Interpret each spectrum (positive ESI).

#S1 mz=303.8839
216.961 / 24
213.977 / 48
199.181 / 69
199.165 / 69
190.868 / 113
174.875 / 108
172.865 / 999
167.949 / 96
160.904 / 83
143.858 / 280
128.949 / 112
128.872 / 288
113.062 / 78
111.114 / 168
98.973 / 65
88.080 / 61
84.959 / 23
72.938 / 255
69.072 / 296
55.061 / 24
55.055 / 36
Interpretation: Likely inorganic or metal-containing ion. (p = 0.80). Eluted at 8 s.

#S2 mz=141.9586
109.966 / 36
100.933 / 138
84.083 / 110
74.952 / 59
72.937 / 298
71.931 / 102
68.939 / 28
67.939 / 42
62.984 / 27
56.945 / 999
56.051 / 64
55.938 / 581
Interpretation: Likely inorganic or metal-containing ion. (p = 0.80). Eluted at 8 s.

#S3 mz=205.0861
149.024 / 999 [C8H5O3+ loss of C4H8]
121.100 / 332 [C9H13+ loss of C3O3]
121.029 / 190 [C7H5O2+ loss of C5H8O]
109.102 / 135
107.089 / 535
105.939 / 177
95.085 / 210
93.076 / 416
91.055 / 41 [C7H7+]
87.045 / 743 [C4H7O2+]
84.961 / 159
81.070 / 155 [C6H9+]
79.056 / 191
77.039 / 151 [C6H5+]
72.941 / 37
65.043 / 417
57.071 / 228 [C4H9+]
55.936 / 113
Interpretation: C12H13O3+; most likely C12H12O3 as [M+H]+. No structure assigned. (p = 0.81). Eluted at 8 s.
Possible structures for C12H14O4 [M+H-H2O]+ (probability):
- Monobutyl phthalate, CCCCOC(=O)c1ccccc1C(=O)O: 14%
- none of these: 86%

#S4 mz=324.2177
279.095 / 407
201.051 / 143
173.052 / 111
149.023 / 999 [C8H5O3+]
Interpretation: C18H30NO4+; most likely C18H26O4 as [M+NH4]+. No structure assigned. Class: Benzene and substituted derivatives. (p = 0.85). Eluted at 9 s.
Possible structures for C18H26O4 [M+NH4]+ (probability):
- Dipentyl phthalate, CCCCCOC(=O)c1ccccc1C(=O)OCCCCC: 30%
- Diisopentyl phthalate, CC(C)CCOC(=O)c1ccccc1C(=O)OCCC(C)C: 5%
- Monoisodecyl phthalate, CC(C)CCCCCCCOC(=O)c1ccccc1C(=O)O: 5%
- CCC(C)COC(=O)c1ccccc1C(=O)OCC(C)CC: 4%
- none of these: 56%

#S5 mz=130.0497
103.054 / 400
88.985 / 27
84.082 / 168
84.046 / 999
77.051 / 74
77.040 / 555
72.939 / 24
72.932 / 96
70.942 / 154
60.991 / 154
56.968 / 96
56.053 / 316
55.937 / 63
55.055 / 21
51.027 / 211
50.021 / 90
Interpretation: Ion formula C5H8NO3+; adduct and structure open. Eluted at 9 s.

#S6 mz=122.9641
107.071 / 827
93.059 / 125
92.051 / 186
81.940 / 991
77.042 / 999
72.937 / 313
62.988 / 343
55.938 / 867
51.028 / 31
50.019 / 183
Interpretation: Likely inorganic or metal-containing ion. (p = 0.80). Eluted at 10 s.

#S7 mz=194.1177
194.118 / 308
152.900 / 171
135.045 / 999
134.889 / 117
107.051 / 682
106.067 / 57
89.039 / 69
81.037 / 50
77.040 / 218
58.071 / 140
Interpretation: Ion formula probably C11H16NO2+. This spectrum alone may not be enough to confirm it. Eluted at 11 s.

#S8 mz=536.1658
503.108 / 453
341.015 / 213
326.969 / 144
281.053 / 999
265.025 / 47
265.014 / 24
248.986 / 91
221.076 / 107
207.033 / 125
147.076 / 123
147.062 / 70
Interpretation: Likely siloxane background ion. (p = 0.95). Eluted at 11 s.

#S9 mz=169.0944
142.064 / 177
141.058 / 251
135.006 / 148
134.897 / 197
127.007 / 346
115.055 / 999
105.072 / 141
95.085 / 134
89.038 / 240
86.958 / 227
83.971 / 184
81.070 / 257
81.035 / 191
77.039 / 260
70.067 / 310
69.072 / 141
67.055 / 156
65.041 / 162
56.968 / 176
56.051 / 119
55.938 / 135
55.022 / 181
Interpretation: Formula: undetermined. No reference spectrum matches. Eluted at 12 s.

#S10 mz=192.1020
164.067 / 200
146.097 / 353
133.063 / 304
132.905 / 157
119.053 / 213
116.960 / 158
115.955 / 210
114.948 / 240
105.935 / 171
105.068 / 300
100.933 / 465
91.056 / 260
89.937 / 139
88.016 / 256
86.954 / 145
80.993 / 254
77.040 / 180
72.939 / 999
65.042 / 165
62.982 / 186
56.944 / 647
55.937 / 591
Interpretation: Ion formula probably C11H14NO2+. Much of the strong signal is not assigned to this ion. Eluted at 13 s.

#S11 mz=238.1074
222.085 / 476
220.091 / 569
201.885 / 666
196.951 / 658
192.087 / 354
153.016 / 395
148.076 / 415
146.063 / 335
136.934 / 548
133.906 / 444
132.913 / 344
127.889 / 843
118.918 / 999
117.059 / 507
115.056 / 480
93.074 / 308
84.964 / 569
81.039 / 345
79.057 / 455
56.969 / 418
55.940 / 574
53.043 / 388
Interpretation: Formula: undetermined. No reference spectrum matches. Eluted at 26 s.

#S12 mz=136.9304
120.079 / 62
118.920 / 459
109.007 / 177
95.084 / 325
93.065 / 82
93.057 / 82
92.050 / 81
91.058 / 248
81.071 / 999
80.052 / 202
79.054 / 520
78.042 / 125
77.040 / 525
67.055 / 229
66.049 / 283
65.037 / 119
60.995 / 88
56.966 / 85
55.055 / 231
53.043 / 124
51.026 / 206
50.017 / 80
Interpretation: Precursor loses H2O to 118.920. Formula: undetermined. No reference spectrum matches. Eluted at 38 s.

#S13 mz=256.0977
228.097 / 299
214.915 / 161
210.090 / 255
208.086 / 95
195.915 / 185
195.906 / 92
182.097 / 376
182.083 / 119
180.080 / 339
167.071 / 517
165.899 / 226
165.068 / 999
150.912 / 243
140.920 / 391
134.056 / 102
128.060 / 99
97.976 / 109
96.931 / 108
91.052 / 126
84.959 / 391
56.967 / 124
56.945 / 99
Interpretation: C15H14NO3+; most likely C15H13NO3 as [M+H]+. No structure assigned. Eluted at 39 s.

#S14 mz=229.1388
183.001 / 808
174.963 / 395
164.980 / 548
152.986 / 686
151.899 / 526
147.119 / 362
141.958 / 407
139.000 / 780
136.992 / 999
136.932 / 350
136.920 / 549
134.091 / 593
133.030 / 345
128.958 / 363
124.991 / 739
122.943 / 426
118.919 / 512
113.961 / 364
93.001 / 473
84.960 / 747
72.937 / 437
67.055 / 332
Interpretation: Small ions: 67.055 C5H7+. Formula: undetermined. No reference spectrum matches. Eluted at 42 s.

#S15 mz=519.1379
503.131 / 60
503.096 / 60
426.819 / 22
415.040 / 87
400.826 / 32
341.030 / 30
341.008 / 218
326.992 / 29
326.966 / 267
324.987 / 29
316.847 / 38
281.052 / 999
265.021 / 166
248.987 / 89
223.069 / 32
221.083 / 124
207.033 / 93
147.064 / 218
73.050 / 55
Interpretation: Likely siloxane background ion. (p = 0.95). Eluted at 53 s.

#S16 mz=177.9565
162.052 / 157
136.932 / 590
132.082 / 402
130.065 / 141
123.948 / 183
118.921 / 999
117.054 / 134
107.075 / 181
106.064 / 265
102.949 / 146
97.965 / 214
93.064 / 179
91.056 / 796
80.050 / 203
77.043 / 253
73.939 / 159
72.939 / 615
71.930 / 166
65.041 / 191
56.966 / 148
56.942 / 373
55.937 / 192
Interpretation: Formula: undetermined. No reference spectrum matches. Eluted at 54 s.

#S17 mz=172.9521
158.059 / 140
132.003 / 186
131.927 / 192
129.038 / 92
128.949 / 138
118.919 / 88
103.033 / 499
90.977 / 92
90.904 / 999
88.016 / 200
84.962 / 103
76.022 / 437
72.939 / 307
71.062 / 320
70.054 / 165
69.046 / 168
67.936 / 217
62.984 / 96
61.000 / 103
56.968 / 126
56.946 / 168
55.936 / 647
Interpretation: Formula: undetermined. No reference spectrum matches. Eluted at 58 s.

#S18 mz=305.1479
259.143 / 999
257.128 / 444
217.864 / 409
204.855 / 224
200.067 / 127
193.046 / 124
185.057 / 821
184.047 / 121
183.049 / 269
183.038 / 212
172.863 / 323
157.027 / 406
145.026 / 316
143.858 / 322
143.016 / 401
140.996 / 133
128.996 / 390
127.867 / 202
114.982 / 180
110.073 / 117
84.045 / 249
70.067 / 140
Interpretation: Precursor loses CH2O2 to 259.143. Small ions: 84.045 C4H6NO+. Formula: undetermined. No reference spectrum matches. Eluted at 66 s.

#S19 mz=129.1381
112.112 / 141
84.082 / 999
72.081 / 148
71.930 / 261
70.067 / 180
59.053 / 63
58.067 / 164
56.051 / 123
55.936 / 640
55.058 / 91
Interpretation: Ion formula C7H17N2+; adduct and structure open. This scan alone may not settle the call. Eluted at 66 s.

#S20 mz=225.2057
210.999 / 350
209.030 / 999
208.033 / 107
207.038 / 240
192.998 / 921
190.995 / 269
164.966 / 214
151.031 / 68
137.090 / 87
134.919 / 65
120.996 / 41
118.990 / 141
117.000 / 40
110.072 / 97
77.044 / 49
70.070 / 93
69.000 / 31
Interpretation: Ion formula C10H26N4Na+; adduct and structure open. Another ion of the same compound would help confirm this. Much of the strong signal is not assigned to this ion. Eluted at 67 s.

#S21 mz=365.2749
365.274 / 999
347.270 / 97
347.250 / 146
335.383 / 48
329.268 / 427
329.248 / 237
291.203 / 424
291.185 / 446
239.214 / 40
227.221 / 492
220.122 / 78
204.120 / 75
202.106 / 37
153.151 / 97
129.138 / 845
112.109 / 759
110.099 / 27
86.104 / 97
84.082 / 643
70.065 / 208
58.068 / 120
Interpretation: Ion formula C16H37N4O5+; adduct and structure open. This scan alone may not settle the call. Eluted at 67 s.

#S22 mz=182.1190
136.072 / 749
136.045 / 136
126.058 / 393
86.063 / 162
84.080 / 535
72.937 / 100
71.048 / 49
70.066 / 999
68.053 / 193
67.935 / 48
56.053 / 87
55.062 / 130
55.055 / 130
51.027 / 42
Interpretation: Small ions: 70.066 C4H8N+, 55.055 C4H7+. Formula: undetermined. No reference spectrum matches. Eluted at 68 s.

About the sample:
Source given for the study: vinegar
Instrument: Agilent 5977B,  TripleTOF5600
Sample: material: commercial vinegar
Dataset: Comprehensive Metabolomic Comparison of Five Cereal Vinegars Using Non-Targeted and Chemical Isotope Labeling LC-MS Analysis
